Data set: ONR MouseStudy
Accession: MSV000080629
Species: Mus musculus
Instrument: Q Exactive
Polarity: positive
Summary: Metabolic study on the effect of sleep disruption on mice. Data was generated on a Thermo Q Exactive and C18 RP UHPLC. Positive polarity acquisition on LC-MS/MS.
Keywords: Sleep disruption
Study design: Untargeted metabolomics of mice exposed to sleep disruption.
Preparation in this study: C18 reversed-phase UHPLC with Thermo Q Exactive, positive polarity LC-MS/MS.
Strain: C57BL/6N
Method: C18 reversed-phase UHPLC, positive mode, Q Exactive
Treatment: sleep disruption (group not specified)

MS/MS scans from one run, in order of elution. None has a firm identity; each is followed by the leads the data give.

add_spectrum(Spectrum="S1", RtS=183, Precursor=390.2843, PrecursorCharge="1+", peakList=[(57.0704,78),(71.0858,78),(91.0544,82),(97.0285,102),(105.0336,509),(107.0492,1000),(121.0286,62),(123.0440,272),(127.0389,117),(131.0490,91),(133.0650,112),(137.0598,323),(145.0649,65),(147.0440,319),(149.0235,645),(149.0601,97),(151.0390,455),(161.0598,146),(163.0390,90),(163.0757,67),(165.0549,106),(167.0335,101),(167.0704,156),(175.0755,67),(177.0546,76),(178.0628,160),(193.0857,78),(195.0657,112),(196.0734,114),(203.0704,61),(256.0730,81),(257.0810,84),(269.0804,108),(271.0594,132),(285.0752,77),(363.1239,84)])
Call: Ion formula probably C20H40NO6+. This scan alone may not settle the call. (p = 0.71).
Assigned peaks: 57.0704: C4H9+; 71.0858: C5H11+; 91.0544: C7H7+; 97.0285: C5H5O2+; 105.0336: C7H5O+; 107.0492: C7H7O+; 121.0286: C7H5O2+; 123.0440: C7H7O2+; 127.0389: C6H7O3+; 131.0490: C9H7O+; 133.0650: C9H9O+; 137.0598: C8H9O2+; 145.0649: C10H9O+; 149.0235: C8H5O3+; 149.0601: C9H9O2+; 151.0390: C8H7O3+; 161.0598: C10H9O2+; 163.0390: C9H7O3+; 163.0757: C10H11O2+; 165.0549: C9H9O3+; 167.0335: C8H7O4+; 167.0704: C9H11O3+; 175.0755: C11H11O2+; 177.0546: C10H9O3+; 178.0628: C10H10O3+•; 193.0857: C11H13O3+; 195.0657: C10H11O4+; 196.0734: C10H12O4+•

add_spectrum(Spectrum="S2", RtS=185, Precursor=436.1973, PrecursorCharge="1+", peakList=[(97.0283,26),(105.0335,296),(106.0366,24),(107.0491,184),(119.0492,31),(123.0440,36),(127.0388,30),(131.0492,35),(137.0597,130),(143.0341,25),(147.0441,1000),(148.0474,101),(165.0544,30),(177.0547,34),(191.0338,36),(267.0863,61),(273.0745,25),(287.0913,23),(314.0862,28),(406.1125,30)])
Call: Ion formula probably C22H30NO8+. This scan alone may not settle the call. (p = 0.74).
Assigned peaks: 105.0335: C7H5O+; 107.0491: C7H7O+; 137.0597: C8H9O2+; 267.0863: C13H15O6+

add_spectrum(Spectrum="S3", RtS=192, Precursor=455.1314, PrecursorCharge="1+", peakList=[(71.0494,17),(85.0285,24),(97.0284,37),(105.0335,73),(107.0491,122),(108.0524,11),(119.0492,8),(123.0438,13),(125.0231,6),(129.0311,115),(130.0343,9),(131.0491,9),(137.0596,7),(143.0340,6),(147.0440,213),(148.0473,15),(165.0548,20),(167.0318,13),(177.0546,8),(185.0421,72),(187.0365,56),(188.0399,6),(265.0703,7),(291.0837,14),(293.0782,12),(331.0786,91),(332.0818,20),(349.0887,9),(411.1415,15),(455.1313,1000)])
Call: Ion C22H24NaO9+, likely [M+Na]+ of C22H24O9; structure open. (p = 0.79).
Possible structures for C22H24O9 [M+Na]+ (probability): Trichocarposide, O=C(C=Cc1ccc(O)cc1)OCC1OC(Oc2ccccc2CO)C(O)C(O)C1O: 14%; Populoside b, O=C(C=Cc1ccc(O)cc1)OCc1ccccc1OC1OC(CO)C(O)C(O)C1O: 5%; O=C(C=Cc1ccc(O)cc1)OC1C(O)C(CO)OC(Oc2ccccc2CO)C1O: 4%; something else: 77%
Assigned peaks: 71.0494: C4H7O+; 85.0285: C4H5O2+; 97.0284: C5H5O2+; 105.0335: C7H5O+; 107.0491: C7H7O+; 123.0438: C7H7O2+; 129.0311: C7H6NaO+; 131.0491: C9H7O+; 165.0548: C9H9O3+; 167.0318: C6H8NaO4+; 185.0421: C6H10NaO5+; 187.0365: C9H8NaO3+; 291.0837: C13H16NaO6+; 293.0782: C16H14NaO4+; 331.0786: C15H16NaO7+; 349.0887: C15H18NaO8+; 411.1415: C21H24NaO7+; 455.1313: precursor

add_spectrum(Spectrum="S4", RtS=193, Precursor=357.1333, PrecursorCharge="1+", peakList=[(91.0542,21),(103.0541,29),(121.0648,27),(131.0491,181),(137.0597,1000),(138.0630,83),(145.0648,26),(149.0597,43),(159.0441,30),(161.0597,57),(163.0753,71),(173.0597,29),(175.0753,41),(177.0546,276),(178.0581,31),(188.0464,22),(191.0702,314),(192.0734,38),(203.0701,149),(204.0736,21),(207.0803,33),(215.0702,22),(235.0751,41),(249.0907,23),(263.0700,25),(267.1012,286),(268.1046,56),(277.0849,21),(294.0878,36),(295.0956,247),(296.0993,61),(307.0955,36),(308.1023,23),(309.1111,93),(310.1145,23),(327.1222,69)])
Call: Ion C20H21O6+, likely [M+H]+ of C20H20O6; structure open. (p = 0.85).
Possible structures (probability): Balanophonin, COc1cc(C2Oc3c(OC)cc(C=CC=O)cc3C2CO)ccc1O as [M+H]+: 10%; Acutissimalignan b, COc1cc(C=C2C(=O)OCC2Cc2ccc(O)c(OC)c2)ccc1O as [M+H]+: 7%; Hydroxymatairesinol, COc1cc(CC2C(=O)OCC2C(O)c2ccc(O)c(OC)c2)ccc1O as [M+H-H2O]+: 4%; COC1=CC(=CC2COC(=O)C2Cc2ccc(O)c(OC)c2)C=CC1=O as [M+H]+: 4%; something else: 75%
Assigned peaks: 131.0491: C9H7O+; 137.0597: C8H9O2+; 149.0597: C9H9O2+; 161.0597: C10H9O2+; 163.0753: C10H11O2+; 175.0753: C11H11O2+; 177.0546: C10H9O3+; 191.0702: C11H11O3+; 203.0701: C12H11O3+; 235.0751: C16H11O2+; 267.1012: C17H15O3+; 295.0956: C18H15O4+; 309.1111: C19H17O4+; 327.1222: C19H19O5+

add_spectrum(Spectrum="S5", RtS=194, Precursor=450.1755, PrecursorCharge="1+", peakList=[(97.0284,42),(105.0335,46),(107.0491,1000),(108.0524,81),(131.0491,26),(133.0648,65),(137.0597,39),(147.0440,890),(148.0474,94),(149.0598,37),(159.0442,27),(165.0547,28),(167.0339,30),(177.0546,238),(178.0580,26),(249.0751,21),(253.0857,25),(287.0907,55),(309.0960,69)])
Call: Tentatively O=C(C=Cc1ccc(O)cc1)OC1C(Oc2ccccc2CO)OC(CO)C(O)C1O or a related isomer (C22H24O9, [M+NH4]+). Class: Cinnamic acids and derivatives. (p = 0.50).
Assigned peaks: 97.0284: C5H5O2+; 105.0335: C7H5O+; 107.0491: C7H7O+; 133.0648: C9H9O+; 177.0546: C10H9O3+; 287.0907: C16H15O5+; 309.0960: C15H17O7+

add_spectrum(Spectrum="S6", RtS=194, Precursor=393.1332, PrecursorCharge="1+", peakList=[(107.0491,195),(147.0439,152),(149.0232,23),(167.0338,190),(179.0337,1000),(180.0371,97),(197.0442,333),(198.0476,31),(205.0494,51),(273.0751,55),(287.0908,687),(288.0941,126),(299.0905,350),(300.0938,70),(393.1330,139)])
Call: Tentatively methylphelligrin A, COc1cc2c(c(O)c1Cc1ccccc1O)C(=O)CC(c1ccc(O)cc1)O2 or a related isomer (C23H20O6, [M+H]+). Class: Diarylheptanoids. (p = 0.52).
Possible structures for C23H20O6 [M+H]+ (probability): COc1cc(O)c(Cc2ccccc2O)c(O)c1C(=O)C=Cc1ccc(O)cc1: 17%; methylphelligrin A, COc1cc2c(c(O)c1Cc1ccccc1O)C(=O)CC(c1ccc(O)cc1)O2: 14%; Methylphelligrin B, COc1cc(O)c2c(c1Cc1ccccc1O)OC(c1ccc(O)cc1)CC2=O: 11%; COc1cc(O)c(Cc2ccccc2O)c2c1C(=O)CC(c1ccc(O)cc1)O2 (in silico): 10%; something else: 48%
Assigned peaks: 107.0491: C7H7O+; 167.0338: C8H7O4+; 179.0337: C9H7O4+; 197.0442: C9H9O5+; 205.0494: C11H9O4+; 273.0751: C15H13O5+; 287.0908: C16H15O5+; 299.0905: C17H15O5+; 393.1330: precursor

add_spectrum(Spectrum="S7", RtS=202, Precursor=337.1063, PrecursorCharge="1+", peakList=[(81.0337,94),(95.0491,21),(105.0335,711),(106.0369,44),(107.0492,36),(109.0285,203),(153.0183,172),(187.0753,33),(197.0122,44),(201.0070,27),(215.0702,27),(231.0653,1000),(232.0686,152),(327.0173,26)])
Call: Ion formula probably C20H17O5+. (p = 0.76).
Possible structures for C20H16O5 [M+H]+ (probability): O=C1C=CC2OC(c3ccccc3)C(OC(=O)c3ccccc3)C2O1: 12%; O=C(OC1C=CC(=O)C2OC(c3ccccc3)OC12)c1ccccc1 (in silico): 4%; something else: 84%
Assigned peaks: 81.0337: C5H5O+; 105.0335: C7H5O+; 109.0285: C6H5O2+; 153.0183: C7H5O4+; 231.0653: C13H11O4+

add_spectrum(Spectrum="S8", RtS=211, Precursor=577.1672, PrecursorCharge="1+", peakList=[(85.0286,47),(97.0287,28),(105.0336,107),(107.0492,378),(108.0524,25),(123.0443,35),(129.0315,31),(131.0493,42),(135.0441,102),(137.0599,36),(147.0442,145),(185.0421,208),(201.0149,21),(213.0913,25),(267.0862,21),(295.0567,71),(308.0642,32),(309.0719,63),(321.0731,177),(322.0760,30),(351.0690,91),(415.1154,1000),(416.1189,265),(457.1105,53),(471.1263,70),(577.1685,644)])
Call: Ion C29H30NaO11+, likely [M+Na]+ of C29H30O11; structure open. (p = 0.80).
Assigned peaks: 85.0286: C4H5O2+; 105.0336: C7H5O+; 107.0492: C7H7O+; 131.0493: C9H7O+; 135.0441: C8H7O2+; 185.0421: C6H10NaO5+; 295.0567: C15H12NaO5+; 321.0731: C17H14NaO5+; 415.1154: C23H20NaO6+; 577.1685: precursor
